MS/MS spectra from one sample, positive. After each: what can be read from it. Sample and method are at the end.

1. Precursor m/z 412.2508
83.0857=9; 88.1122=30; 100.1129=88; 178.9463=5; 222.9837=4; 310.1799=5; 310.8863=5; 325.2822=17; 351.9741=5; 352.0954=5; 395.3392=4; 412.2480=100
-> By mass alone: 100.1129 C6H14N+, 88.1122 C5H14N+, 83.0857 C6H11+. Candidate ion formulas, none certain: C22H38NO4S+, score 0.32. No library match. It comes off at 0.1 min.

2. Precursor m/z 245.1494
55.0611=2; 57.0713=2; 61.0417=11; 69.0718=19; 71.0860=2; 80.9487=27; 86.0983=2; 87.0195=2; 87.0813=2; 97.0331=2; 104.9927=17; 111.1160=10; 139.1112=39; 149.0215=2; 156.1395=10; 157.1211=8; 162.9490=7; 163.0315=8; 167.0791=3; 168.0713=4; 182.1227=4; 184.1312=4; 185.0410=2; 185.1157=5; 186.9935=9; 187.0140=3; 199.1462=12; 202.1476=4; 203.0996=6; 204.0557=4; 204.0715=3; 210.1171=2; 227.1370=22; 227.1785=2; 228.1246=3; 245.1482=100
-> Ion formula C11H21N2O4+; adduct and structure open. A better scan would help confirm this. It comes off at 0.3 min.

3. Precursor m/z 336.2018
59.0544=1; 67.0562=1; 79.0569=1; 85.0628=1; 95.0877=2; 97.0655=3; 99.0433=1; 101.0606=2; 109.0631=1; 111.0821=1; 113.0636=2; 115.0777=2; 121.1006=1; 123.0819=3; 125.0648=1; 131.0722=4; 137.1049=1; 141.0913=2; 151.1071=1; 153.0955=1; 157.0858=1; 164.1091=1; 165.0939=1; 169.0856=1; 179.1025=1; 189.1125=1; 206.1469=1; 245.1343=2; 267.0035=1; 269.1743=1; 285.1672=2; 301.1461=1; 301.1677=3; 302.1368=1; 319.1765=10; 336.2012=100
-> Precursor loses NH3 to 319.1765. Candidate ion formulas, none certain: C15H30NO7+, score 0.64; C16H26N5O3+, score 0.18. The first would be C15H26O7 as [M+NH4]+. If C15H30NO7+: assigned ions: 319.1765 C15H27O7+, 189.1125 C9H17O4+, 169.0856 C9H13O3+, 157.0858 C8H13O3+, 141.0913 C8H13O2+, 121.1006 C9H13+, 101.0606 C5H9O2+, 99.0433 C5H7O2+, 97.0655 C6H9O+. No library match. It comes off at 0.4 min.

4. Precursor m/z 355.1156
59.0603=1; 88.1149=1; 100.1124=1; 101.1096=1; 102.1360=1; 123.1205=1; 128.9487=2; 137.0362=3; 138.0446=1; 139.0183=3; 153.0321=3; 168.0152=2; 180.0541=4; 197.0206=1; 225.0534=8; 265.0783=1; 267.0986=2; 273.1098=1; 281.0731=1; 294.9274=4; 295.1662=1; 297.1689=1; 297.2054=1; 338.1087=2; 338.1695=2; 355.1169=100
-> By mass alone: 100.1124 C6H14N+, 59.0603 C2H7N2+. No confident formula. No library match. It comes off at 0.4 min.

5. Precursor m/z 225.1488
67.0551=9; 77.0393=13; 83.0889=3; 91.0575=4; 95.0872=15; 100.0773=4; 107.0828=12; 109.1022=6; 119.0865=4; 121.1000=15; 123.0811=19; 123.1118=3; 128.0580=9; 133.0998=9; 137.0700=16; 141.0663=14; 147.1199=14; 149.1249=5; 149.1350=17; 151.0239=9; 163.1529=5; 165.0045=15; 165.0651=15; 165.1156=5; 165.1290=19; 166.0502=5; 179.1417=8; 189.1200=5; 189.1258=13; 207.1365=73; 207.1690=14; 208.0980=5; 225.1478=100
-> Precursor loses C2H4O2 to 165.1290. By mass alone: 123.0811 C8H11O+, 119.0865 C9H11+, 109.1022 C8H13+, 77.0393 C6H5+, 67.0551 C5H7+. No confident formula. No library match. It comes off at 0.5 min.

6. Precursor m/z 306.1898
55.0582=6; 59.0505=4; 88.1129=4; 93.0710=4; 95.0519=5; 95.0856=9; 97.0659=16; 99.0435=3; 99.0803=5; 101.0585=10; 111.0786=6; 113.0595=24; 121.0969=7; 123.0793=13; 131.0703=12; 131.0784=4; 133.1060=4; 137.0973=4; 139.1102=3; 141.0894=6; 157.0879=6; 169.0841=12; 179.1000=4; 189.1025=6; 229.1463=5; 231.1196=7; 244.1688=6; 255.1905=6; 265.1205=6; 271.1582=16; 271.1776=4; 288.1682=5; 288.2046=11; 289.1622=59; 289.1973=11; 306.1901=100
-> Ion formula probably C14H28NO6+. The call may need more than this one scan. It comes off at 0.5 min.

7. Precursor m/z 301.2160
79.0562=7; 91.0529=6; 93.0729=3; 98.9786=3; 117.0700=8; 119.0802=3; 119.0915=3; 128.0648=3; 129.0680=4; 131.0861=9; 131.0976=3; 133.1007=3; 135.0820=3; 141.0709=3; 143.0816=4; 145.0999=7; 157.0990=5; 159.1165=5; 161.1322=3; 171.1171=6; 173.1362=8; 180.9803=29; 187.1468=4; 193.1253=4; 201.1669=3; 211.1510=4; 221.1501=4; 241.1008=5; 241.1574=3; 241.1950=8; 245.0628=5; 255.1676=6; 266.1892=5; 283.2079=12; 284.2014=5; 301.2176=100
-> Ion formula C20H29O2+; adduct and structure open. It comes off at 0.6 min.

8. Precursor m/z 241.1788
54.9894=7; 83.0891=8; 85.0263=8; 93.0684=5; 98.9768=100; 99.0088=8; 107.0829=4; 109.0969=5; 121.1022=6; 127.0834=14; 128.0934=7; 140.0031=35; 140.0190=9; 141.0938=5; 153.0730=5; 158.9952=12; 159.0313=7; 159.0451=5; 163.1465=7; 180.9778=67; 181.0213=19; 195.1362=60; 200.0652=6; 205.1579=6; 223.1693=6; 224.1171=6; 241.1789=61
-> Ion formula probably C14H25O3+. Much of the strong signal is not assigned to this ion. It comes off at 0.8 min.

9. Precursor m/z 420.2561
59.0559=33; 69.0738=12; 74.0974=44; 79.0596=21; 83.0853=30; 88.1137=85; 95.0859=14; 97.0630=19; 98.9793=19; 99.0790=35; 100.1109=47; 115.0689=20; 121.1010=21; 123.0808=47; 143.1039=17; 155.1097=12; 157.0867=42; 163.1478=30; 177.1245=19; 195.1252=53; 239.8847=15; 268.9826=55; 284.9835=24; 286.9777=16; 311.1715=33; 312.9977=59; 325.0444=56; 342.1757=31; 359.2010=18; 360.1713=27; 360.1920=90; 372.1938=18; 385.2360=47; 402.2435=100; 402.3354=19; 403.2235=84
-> Ion formula probably C21H34N5O4+. Another ion of the same compound would help confirm this. It comes off at 0.8 min.

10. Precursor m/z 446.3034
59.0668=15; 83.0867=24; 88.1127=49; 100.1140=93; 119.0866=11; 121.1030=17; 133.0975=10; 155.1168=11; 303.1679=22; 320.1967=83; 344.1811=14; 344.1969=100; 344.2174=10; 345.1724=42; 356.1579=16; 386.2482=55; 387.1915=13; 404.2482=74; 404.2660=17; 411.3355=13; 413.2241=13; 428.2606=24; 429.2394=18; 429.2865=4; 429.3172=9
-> By mass alone: 119.0866 C9H11+, 88.1127 C5H14N+, 83.0867 C6H11+. No confident formula. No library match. It comes off at 0.8 min.

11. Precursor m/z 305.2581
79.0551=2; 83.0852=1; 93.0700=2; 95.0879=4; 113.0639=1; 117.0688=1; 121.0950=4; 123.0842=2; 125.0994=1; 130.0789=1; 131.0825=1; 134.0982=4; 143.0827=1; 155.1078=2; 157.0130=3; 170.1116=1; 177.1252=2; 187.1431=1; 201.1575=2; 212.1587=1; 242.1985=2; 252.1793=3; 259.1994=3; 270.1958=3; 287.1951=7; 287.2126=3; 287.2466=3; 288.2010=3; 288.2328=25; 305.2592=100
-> Likely formula C19H32N2O ([M+H]+, ion C19H33N2O+). It comes off at 0.9 min.

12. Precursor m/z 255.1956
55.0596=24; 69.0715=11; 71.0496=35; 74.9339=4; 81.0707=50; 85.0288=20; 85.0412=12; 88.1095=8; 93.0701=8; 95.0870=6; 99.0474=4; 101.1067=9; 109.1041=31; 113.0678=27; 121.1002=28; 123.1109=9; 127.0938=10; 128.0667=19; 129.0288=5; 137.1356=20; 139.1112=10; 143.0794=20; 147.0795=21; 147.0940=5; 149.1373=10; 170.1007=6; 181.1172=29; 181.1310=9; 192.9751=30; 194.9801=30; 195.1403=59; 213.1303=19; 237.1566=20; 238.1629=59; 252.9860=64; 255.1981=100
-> By mass alone: 93.0701 C7H9+, 85.0288 C4H5O2+, 81.0707 C6H9+, 71.0496 C4H7O+. No confident formula. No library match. It comes off at 0.9 min.

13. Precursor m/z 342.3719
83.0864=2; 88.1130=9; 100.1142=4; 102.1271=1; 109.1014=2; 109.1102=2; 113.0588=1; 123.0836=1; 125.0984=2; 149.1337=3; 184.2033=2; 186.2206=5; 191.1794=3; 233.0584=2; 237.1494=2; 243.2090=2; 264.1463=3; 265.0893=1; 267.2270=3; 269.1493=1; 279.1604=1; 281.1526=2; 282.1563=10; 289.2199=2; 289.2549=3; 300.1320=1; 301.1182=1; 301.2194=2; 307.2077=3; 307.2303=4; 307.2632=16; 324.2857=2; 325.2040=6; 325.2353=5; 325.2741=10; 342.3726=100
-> By mass alone: 109.1014 C8H13+, 102.1271 C6H16N+, 88.1130 C5H14N+, 83.0864 C6H11+. No confident formula. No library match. It comes off at 0.9 min.

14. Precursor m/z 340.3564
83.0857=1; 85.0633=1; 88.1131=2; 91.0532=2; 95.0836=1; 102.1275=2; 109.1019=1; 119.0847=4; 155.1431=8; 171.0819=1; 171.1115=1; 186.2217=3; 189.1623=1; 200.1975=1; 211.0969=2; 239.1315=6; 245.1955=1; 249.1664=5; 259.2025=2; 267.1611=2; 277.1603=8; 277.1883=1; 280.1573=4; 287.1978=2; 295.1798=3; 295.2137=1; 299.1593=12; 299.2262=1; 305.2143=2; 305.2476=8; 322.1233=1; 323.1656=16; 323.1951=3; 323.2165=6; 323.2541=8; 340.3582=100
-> By mass alone: 109.1019 C8H13+, 102.1275 C6H16N+, 88.1131 C5H14N+, 83.0857 C6H11+. No confident formula. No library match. It comes off at 1.0 min.

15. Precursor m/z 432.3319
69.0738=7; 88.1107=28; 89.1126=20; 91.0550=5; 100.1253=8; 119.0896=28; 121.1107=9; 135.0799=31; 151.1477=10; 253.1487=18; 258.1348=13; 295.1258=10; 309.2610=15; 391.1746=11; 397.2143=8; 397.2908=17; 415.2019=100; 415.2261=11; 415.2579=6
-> By mass alone: 151.1477 C11H19+, 91.0550 C7H7+. No confident formula. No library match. It comes off at 1.0 min.

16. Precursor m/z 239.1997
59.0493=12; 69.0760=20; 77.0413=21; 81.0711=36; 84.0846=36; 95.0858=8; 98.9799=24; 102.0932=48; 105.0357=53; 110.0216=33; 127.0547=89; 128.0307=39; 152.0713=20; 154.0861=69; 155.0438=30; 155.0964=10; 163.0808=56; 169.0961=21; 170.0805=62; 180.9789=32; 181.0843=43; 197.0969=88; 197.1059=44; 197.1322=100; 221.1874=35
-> Ion formula probably C15H27O2+. It comes off at 1.2 min.

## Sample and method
Organism: Mus musculus
Run details: genotype: db/db; health: diabetic; enos background: +/+; material: plasma
Title: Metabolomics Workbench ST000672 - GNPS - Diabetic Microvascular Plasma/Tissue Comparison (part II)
